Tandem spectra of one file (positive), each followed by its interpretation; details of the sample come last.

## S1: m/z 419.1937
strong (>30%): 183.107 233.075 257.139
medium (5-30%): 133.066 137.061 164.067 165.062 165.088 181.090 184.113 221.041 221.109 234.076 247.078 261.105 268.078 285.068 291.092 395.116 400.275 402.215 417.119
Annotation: Precursor loses C6H10O5 to 257.139. Observed at 140 s.

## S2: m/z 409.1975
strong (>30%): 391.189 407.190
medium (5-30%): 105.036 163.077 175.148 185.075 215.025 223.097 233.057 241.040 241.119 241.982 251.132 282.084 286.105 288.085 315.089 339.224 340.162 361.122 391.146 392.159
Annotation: Precursor loses H2O to 391.189. Observed at 142 s.

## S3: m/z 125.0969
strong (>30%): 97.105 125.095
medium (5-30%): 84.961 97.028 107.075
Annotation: Composition C8H13O+; not identified further. This scan alone may not settle the call. Observed at 164 s.

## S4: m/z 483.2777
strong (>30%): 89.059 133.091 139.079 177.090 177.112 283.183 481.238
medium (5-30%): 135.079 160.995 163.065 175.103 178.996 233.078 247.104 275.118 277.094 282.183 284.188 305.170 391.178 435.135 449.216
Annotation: By mass alone: 89.059 C4H9O2+. Commonly read as 89.059 (polyethylene glycol unit), though other structures fit. Observed at 204 s.

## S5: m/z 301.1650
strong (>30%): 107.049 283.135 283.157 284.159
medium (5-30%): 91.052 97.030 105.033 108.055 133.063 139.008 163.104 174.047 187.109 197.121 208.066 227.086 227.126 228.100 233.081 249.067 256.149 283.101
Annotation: Precursor loses H2O to 283.157. By mass alone: 97.030 C5H5O2+. Observed at 210 s.

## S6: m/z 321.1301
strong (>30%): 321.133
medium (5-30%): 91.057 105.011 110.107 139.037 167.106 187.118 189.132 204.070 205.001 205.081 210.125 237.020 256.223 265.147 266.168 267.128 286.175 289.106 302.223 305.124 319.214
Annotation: Precursor loses CH4O to 289.106. Observed at 217 s.

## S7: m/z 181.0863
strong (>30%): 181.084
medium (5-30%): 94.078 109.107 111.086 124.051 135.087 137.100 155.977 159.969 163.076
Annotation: Tentative composition C10H13O3+. Observed at 230 s.

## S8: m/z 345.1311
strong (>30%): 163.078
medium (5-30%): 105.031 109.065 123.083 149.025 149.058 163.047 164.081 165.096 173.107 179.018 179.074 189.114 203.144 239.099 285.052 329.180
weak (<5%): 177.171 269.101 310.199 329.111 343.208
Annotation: Tentative composition C19H21O6+. Much of the strong signal is not assigned to this ion. Observed at 269 s.

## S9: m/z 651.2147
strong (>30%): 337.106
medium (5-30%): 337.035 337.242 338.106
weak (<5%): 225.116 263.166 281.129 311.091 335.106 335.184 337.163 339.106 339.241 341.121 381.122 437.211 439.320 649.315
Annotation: Tentative composition C36H36NaO10+. This scan alone may not settle the call. Confidence 0.81. Observed at 313 s.

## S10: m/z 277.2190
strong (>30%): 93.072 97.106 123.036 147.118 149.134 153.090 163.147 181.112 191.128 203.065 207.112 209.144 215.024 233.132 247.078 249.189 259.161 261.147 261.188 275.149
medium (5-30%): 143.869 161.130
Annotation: Precursor loses C2H4 to 249.189. By mass alone: 149.134 C11H17+, 93.072 C7H9+. Observed at 321 s.

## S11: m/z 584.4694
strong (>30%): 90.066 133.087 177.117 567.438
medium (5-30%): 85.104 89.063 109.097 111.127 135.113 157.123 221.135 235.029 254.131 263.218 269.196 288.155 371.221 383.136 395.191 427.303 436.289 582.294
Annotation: Tentative composition C30H66NO9+. The call may need more than this one scan. Much of the strong signal is not assigned to this ion. Observed at 438 s.

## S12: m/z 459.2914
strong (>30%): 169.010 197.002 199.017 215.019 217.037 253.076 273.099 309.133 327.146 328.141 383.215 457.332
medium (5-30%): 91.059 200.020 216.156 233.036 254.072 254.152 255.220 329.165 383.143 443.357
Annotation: Tentative composition C24H43O8+. This scan alone may not settle the call. Much of the strong signal is not assigned to this ion. Observed at 450 s.

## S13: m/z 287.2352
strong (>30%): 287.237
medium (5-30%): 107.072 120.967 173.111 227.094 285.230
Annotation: Tentative composition C20H31O+. This scan alone may not settle the call. Observed at 452 s.

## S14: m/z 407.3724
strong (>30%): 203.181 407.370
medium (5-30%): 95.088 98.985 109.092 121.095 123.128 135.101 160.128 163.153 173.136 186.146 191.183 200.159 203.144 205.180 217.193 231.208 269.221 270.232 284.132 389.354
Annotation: By mass alone: 135.101 C6H15O3+, 121.095 C4H13N2O2+. Observed at 536 s.

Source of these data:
Source: Homo sapiens
Instrument: maXis
Preparation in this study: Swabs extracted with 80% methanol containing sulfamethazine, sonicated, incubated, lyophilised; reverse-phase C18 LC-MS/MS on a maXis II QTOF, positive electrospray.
Extract: 80% methanol
Method: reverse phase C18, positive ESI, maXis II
Treatment: decomposition of donor body outdoors
Clinical group: deceased
Material: skin swab
Data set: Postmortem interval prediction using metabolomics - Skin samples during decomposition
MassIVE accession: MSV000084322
